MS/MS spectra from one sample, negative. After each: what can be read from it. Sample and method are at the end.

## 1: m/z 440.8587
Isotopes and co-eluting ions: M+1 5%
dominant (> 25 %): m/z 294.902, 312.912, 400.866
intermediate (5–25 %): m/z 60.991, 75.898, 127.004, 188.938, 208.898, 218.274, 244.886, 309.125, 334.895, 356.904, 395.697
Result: Reads as inorganic or metal-containing ion. Retention 1205 s. Collision energy 35.

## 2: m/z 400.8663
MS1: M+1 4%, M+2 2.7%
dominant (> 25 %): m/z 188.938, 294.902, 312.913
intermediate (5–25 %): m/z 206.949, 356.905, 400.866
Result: Reads as inorganic or metal-containing ion. Retention 1208 s. Collision energy 35.

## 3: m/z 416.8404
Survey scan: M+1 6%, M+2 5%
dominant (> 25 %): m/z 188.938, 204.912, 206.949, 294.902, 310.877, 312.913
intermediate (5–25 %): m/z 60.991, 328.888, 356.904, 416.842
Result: Reads as inorganic or metal-containing ion. Retention 1211 s. Collision energy 35.

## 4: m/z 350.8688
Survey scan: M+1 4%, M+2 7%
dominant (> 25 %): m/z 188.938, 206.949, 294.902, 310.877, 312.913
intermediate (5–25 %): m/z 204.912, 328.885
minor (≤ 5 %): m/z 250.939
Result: Reads as inorganic or metal-containing ion. Retention 1215 s. Collision energy 35.

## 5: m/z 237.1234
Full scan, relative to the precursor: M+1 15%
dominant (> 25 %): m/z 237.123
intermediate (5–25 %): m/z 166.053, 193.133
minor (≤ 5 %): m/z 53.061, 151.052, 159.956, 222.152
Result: Losses from the precursor: CO2 to 193.133. Best ion formula, uncertain: C12H17N2O3-. A better scan would help confirm this. Retention 1215 s. Collision energy 35.

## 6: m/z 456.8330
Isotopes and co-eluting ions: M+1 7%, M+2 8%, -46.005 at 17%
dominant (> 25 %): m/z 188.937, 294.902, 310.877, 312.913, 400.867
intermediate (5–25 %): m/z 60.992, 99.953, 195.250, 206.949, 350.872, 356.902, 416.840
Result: Reads as inorganic or metal-containing ion. Retention 1222 s. Collision energy 35.

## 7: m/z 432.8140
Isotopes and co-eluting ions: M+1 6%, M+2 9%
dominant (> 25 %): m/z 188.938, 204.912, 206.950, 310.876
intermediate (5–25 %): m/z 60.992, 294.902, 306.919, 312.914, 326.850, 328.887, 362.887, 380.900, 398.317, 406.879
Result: Reads as inorganic or metal-containing ion. Retention 1225 s. Collision energy 35.

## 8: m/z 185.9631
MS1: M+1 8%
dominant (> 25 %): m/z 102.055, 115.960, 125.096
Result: Reads as inorganic or metal-containing ion. A better scan would help confirm this. Retention 1226 s. Collision energy 35.

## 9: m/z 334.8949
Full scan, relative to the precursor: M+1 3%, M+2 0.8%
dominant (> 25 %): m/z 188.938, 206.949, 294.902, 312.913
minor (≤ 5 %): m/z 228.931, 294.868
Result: Reads as inorganic or metal-containing ion. Retention 1229 s. Collision energy 35.

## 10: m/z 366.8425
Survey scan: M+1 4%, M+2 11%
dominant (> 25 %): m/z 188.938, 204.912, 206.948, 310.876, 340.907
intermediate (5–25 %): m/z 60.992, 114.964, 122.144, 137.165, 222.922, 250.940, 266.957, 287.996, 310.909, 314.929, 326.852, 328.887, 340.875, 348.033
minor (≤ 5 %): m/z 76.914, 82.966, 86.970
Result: Reads as inorganic or metal-containing ion. Retention 1229 s. Collision energy 35.

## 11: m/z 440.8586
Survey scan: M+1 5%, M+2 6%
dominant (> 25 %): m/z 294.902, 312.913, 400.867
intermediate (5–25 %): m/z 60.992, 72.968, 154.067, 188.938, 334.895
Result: Reads as inorganic or metal-containing ion. Retention 1229 s. Collision energy 35.

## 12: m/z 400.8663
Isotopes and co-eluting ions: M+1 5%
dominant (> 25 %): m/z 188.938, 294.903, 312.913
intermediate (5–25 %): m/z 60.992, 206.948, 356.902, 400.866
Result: Reads as inorganic or metal-containing ion. Retention 1233 s. Collision energy 35.

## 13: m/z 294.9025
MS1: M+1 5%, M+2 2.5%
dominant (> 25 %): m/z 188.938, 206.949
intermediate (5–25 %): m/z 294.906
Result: Reads as inorganic or metal-containing ion. Retention 1236 s. Collision energy 35.

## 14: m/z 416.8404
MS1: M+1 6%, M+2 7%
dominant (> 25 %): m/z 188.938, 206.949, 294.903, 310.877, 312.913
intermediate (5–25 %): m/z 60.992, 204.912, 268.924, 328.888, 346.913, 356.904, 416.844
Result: Reads as inorganic or metal-containing ion. Retention 1236 s. Collision energy 35.

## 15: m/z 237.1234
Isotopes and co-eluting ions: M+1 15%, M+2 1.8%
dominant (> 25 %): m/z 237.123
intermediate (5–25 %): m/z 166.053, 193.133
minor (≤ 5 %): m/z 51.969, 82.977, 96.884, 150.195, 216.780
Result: Losses from the precursor: CO2 to 193.133. Best ion formula, uncertain: C12H17N2O3-. A better scan would help confirm this. Retention 1240 s. Collision energy 35.

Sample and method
Species: Mus musculus
MS platform: Thermo Q Exactive Orbitrap
Time: embryonic day 15
Genotype: wild type dam
Health: normal pregnancy (euglycemic)
Treatment: 13C-glucose infusion of dam for 3 hours
Material: maternal serum
Sample: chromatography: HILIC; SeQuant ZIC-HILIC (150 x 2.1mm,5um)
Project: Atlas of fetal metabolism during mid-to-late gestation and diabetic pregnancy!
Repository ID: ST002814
